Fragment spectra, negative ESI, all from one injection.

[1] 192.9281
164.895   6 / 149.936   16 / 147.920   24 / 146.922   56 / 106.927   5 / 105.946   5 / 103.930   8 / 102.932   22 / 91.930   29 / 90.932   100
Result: Likely inorganic or metal-containing ion. Elutes at 1090 s. Energy setting: 21.5.

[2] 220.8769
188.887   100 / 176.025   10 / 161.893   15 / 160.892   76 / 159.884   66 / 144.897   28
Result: Likely inorganic or metal-containing ion. Elutes at 1082 s. Energy setting: 21.5.

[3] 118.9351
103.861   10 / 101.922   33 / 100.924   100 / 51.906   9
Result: Likely inorganic or metal-containing ion. A better scan would help confirm this. The spectrum may be mixed. Elutes at 1084 s. Energy setting: 21.5.

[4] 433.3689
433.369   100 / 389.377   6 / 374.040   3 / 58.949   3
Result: The ion is C28H49O3-. Elutes at 1091 s. Energy setting: 21.5.

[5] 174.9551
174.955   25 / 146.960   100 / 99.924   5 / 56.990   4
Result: Likely inorganic or metal-containing ion. A better scan would help confirm this. Elutes at 1083 s. Energy setting: 21.5.

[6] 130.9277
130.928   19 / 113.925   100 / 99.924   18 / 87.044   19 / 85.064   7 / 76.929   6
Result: Likely inorganic or metal-containing ion. Elutes at 1085 s. Energy setting: 21.5.

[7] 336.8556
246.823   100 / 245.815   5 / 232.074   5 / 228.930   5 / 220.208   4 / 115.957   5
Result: Likely inorganic or metal-containing ion. Elutes at 1083 s. Energy setting: 21.5.

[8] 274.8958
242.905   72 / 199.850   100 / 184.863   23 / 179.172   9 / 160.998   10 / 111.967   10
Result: Likely inorganic or metal-containing ion. Elutes at 1086 s. Energy setting: 21.5.

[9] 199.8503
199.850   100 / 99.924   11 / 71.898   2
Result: Likely inorganic or metal-containing ion. A better scan would help confirm this. Elutes at 1085 s. Energy setting: 21.5.

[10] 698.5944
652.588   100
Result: Tentative composition C41H80NO7-. Likely class: Sphingolipids. Elutes at 1090 s. Energy setting: 21.5.
Annotated peaks: 652.588: C40H78NO5- loss of CH2O2

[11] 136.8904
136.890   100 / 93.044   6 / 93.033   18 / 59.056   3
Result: Likely inorganic or metal-containing ion. A better scan would help confirm this. The spectrum may be mixed. Elutes at 1081 s. Energy setting: 21.5.

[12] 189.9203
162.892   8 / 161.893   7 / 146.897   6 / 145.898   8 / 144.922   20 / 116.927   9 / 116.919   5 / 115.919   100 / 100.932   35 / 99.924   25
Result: Likely inorganic or metal-containing ion. Elutes at 1083 s. Energy setting: 21.5.

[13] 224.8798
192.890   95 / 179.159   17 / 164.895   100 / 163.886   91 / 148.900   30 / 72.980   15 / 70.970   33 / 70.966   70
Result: Likely inorganic or metal-containing ion. Elutes at 1087 s. Energy setting: 21.5.

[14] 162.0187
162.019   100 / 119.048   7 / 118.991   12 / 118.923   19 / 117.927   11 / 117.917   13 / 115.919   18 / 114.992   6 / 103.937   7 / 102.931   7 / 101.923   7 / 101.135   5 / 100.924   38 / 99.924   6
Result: Likely inorganic or metal-containing ion. The spectrum may be mixed. Elutes at 1081 s. Energy setting: 21.5.

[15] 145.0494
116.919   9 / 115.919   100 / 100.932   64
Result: Likely inorganic or metal-containing ion. The spectrum may be mixed. Elutes at 1084 s. Energy setting: 21.5.

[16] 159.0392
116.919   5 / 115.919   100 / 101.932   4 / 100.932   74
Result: Likely inorganic or metal-containing ion. The spectrum may be mixed. Elutes at 1087 s. Energy setting: 21.5.

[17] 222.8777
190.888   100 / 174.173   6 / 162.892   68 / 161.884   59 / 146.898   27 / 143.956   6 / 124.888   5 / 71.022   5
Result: Likely inorganic or metal-containing ion. Elutes at 1082 s. Energy setting: 21.5.

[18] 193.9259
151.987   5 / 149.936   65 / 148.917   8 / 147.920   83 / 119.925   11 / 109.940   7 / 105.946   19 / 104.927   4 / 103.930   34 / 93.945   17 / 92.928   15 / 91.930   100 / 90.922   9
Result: Likely inorganic or metal-containing ion. Elutes at 1090 s. Energy setting: 21.5.

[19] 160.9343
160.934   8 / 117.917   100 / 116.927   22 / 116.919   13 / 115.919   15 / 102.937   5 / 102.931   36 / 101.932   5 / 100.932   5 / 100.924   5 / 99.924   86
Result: Likely inorganic or metal-containing ion. The spectrum may be mixed. Elutes at 1083 s. Energy setting: 21.5.

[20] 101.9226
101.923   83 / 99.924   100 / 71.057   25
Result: Likely inorganic or metal-containing ion. The spectrum may be mixed. Elutes at 1081 s. Energy setting: 21.5.

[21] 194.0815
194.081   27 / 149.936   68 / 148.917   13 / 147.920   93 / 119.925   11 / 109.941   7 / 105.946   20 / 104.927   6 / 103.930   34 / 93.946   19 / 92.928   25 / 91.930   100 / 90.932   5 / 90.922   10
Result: Likely inorganic or metal-containing ion. The spectrum may be mixed. Elutes at 1091 s. Energy setting: 21.5.

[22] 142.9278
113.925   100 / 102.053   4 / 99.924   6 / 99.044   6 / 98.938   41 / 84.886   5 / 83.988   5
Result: Likely inorganic or metal-containing ion. Elutes at 1086 s. Energy setting: 21.5.

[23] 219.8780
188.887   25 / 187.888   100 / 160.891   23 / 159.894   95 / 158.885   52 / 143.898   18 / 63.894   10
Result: Likely inorganic or metal-containing ion. Elutes at 1084 s. Energy setting: 21.5.

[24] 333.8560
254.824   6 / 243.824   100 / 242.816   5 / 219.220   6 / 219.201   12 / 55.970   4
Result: Likely inorganic or metal-containing ion. Elutes at 1088 s. Energy setting: 21.5.

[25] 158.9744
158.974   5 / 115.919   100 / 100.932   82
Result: Likely inorganic or metal-containing ion. Elutes at 1083 s. Energy setting: 21.5.

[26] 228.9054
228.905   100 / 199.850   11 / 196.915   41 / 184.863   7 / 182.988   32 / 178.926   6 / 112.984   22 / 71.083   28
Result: Likely inorganic or metal-containing ion. Elutes at 1081 s. Energy setting: 21.5.

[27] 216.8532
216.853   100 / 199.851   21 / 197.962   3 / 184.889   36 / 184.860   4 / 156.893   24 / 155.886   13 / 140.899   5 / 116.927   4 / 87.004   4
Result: Likely inorganic or metal-containing ion. Elutes at 1080 s. Energy setting: 21.5.

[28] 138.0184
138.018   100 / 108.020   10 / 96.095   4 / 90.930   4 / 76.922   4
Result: Likely inorganic or metal-containing ion. A better scan would help confirm this. Elutes at 1084 s. Energy setting: 21.5.

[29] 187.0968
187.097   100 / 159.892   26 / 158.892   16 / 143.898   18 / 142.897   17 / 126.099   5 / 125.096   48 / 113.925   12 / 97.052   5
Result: Likely inorganic or metal-containing ion. A better scan would help confirm this. Elutes at 1085 s. Energy setting: 21.5.

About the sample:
Source: Solanum lycopersicum
Acquired on: Thermo Q Exactive Plus Orbitrap
This injection: extract: isopropanol/chloroform/methanol lipid extraction; material: roots; method: C30 reversed phase, negative mode; treatment: control (no waterlogging); strain: Moneymaker; chromatography: Reversed phase; Thermo Accucore C30 (150 x 2.1mm,2.6um)
Dataset: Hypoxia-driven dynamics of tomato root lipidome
